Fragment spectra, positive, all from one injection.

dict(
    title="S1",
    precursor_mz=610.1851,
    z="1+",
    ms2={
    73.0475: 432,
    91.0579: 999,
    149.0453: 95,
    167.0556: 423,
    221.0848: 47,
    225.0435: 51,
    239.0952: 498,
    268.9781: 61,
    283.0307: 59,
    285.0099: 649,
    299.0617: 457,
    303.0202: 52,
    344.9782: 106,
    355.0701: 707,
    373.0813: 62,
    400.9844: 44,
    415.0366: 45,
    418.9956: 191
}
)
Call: Reads as siloxane background ion. tR 10.2 min.

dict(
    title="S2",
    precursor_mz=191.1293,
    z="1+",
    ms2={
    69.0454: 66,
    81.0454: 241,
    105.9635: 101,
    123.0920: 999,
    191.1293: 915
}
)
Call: [M+H]+ of C10H14N4; best candidate, uncertain: 1-(4-imidazol-1-ylbutyl)imidazole, c1cn(CCCCn2ccnc2)cn1. tR 10.2 min.
Peak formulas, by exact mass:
191.1293: C10H15N4+ precursor
123.0920: C7H11N2+ loss of C3H4N2
81.0454: C4H5N2+
69.0454: C3H5N2+
Possible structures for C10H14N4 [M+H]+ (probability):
1-(4-imidazol-1-ylbutyl)imidazole, c1cn(CCCCn2ccnc2)cn1, p=0.67
2-[4-(1H-imidazol-2-yl)butyl]-1H-imidazole, c1c[nH]c(CCCCc2ncc[nH]2)n1, p=0.06
something else, p=0.27

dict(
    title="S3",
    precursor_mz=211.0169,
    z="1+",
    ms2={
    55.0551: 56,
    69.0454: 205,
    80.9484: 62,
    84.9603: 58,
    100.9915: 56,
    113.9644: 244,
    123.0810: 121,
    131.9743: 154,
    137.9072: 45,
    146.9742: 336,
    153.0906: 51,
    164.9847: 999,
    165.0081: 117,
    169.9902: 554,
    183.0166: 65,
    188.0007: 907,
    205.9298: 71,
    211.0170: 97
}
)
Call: Reads as inorganic or metal-containing ion. tR 10.5 min.

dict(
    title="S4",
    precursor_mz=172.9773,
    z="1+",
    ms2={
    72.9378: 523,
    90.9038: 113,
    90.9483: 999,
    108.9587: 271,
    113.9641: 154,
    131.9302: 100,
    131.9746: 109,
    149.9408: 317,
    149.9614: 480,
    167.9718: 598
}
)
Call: Reads as inorganic or metal-containing ion. tR 10.5 min.

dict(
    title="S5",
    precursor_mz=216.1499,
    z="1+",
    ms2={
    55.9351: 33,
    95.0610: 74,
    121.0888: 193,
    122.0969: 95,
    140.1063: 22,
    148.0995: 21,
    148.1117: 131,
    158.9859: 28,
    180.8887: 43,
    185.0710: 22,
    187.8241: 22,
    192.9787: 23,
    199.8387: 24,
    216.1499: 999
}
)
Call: C13H18N3+; most likely C13H17N3 as [M+H]+. No structure assigned. tR 10.6 min.
Peak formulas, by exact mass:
216.1499: C13H18N3+ precursor
148.1117: C10H14N+ loss of C3H4N2
148.0995: C9H12N2+•
122.0969: C8H12N+ loss of C5H6N2
121.0888: C8H11N+•
95.0610: C5H7N2+

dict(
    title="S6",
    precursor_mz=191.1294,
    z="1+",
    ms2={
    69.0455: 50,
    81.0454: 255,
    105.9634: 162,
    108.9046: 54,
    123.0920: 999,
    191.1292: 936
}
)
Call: [M+H]+ of C10H14N4; best candidate, uncertain: 1-(4-imidazol-1-ylbutyl)imidazole, c1cn(CCCCn2ccnc2)cn1. Class: Azoles. tR 10.9 min.
Peak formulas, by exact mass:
191.1292: C10H15N4+ precursor
123.0920: C7H11N2+ loss of C3H4N2
81.0454: C4H5N2+
69.0455: C3H5N2+
Possible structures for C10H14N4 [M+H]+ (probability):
1-(4-imidazol-1-ylbutyl)imidazole, c1cn(CCCCn2ccnc2)cn1, p=0.67
2-[4-(1H-imidazol-2-yl)butyl]-1H-imidazole, c1c[nH]c(CCCCc2ncc[nH]2)n1, p=0.06
something else, p=0.27

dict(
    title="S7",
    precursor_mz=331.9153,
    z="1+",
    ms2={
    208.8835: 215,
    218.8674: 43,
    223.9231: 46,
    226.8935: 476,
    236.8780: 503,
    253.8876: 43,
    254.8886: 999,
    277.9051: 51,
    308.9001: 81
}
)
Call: Reads as inorganic or metal-containing ion. tR 10.9 min.

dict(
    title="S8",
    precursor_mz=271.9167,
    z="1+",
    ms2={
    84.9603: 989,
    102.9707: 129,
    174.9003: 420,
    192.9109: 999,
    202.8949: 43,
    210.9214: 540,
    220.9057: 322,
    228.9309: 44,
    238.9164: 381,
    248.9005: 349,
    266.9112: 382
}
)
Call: Reads as inorganic or metal-containing ion. tR 10.9 min.

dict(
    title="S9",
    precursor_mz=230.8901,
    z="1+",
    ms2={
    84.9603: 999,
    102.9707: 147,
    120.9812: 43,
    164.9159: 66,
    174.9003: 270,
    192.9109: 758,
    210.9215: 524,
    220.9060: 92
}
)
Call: Reads as inorganic or metal-containing ion. tR 10.9 min.

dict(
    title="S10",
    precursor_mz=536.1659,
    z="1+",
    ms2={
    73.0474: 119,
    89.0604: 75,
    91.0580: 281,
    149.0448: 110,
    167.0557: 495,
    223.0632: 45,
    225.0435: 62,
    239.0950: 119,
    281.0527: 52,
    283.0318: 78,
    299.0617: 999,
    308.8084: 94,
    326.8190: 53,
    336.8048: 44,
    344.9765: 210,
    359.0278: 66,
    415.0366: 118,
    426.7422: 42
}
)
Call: Reads as siloxane background ion. tR 10.9 min.

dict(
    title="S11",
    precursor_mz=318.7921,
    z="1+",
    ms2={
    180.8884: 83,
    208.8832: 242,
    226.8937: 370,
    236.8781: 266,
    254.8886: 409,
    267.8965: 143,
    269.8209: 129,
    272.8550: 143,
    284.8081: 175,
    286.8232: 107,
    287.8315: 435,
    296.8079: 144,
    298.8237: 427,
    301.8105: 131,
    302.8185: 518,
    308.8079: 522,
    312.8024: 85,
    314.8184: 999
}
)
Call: Reads as inorganic or metal-containing ion. tR 10.9 min.

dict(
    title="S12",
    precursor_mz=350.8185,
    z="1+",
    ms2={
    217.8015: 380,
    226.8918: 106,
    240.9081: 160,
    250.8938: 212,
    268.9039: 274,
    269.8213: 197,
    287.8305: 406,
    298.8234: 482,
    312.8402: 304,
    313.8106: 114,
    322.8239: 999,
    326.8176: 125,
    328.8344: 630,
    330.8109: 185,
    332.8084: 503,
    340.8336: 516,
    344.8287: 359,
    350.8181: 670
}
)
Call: Reads as inorganic or metal-containing ion. tR 11.0 min.

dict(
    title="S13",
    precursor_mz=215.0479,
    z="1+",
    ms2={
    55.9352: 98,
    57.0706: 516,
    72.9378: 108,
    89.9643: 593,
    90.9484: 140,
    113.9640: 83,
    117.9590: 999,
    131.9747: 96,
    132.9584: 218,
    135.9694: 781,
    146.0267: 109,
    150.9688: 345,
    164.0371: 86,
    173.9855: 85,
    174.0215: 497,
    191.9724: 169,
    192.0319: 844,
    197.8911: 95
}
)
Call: Probably not a sample metabolite as such: iron adduct ion, FeC7H15N2O2+. tR 11.0 min.

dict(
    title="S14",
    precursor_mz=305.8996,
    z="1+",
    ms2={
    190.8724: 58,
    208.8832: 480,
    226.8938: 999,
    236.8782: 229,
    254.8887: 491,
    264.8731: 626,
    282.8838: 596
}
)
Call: Reads as inorganic or metal-containing ion. tR 11.0 min.

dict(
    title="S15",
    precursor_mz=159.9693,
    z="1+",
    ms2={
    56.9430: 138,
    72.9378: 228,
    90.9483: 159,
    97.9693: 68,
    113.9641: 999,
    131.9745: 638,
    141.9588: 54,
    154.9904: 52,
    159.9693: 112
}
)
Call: Reads as inorganic or metal-containing ion. tR 11.0 min.

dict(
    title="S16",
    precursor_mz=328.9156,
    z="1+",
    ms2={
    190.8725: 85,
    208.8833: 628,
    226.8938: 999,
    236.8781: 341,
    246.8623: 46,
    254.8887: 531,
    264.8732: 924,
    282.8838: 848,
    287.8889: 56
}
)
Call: Reads as inorganic or metal-containing ion. tR 11.0 min.

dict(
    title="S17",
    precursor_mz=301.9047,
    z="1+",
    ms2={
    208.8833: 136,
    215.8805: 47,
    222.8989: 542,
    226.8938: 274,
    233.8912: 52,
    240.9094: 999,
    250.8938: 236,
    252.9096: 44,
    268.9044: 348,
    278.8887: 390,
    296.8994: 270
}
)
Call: Reads as inorganic or metal-containing ion. tR 11.0 min.

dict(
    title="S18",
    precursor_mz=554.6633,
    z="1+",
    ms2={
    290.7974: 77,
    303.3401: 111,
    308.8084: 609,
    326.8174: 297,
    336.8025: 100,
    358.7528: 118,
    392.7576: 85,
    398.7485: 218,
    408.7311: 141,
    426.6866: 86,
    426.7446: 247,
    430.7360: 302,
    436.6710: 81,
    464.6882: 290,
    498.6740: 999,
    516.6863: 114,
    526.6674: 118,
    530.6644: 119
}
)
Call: Reads as inorganic or metal-containing ion. tR 11.0 min.

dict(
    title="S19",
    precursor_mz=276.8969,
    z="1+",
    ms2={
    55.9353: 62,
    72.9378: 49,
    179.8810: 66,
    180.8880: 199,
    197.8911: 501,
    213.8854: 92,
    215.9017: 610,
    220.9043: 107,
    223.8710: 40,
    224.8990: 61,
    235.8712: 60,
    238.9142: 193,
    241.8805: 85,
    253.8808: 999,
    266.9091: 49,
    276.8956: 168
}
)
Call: Reads as inorganic or metal-containing ion. tR 11.0 min.

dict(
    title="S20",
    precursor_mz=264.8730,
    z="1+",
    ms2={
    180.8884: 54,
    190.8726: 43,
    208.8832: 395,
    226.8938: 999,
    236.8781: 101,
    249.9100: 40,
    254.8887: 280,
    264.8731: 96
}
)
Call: Reads as inorganic or metal-containing ion. tR 11.0 min.

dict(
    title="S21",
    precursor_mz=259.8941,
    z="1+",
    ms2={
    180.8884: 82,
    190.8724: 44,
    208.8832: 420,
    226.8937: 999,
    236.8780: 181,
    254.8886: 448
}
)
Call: Reads as inorganic or metal-containing ion. tR 11.0 min.

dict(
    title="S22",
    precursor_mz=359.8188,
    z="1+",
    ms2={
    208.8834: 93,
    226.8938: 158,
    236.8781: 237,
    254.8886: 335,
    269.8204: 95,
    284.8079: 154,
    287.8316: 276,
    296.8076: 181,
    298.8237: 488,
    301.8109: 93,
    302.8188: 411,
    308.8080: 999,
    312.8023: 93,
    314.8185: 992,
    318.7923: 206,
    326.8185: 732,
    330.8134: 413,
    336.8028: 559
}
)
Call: Reads as inorganic or metal-containing ion. tR 11.0 min.

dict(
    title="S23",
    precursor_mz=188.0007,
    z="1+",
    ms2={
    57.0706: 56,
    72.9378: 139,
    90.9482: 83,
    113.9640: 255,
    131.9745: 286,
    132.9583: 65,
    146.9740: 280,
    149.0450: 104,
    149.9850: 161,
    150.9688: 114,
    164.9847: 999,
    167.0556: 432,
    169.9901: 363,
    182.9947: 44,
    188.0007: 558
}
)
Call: Reads as siloxane background ion. tR 11.0 min.

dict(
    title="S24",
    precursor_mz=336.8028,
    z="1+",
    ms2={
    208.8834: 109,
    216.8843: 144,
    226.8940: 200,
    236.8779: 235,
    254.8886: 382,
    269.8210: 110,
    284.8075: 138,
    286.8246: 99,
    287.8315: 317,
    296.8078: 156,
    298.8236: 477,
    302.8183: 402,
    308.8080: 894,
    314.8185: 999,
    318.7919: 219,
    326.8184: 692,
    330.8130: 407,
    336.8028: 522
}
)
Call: Reads as inorganic or metal-containing ion. tR 11.0 min.

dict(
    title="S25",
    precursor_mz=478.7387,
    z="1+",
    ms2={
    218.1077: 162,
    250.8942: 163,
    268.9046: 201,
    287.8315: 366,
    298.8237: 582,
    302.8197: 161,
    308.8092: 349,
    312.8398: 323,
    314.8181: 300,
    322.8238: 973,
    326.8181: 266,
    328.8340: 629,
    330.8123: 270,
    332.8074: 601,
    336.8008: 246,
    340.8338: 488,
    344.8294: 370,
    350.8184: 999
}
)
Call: Reads as inorganic or metal-containing ion. tR 11.1 min.

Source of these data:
Instrument: Q Exactive HF
Sample: run type: blank
Study: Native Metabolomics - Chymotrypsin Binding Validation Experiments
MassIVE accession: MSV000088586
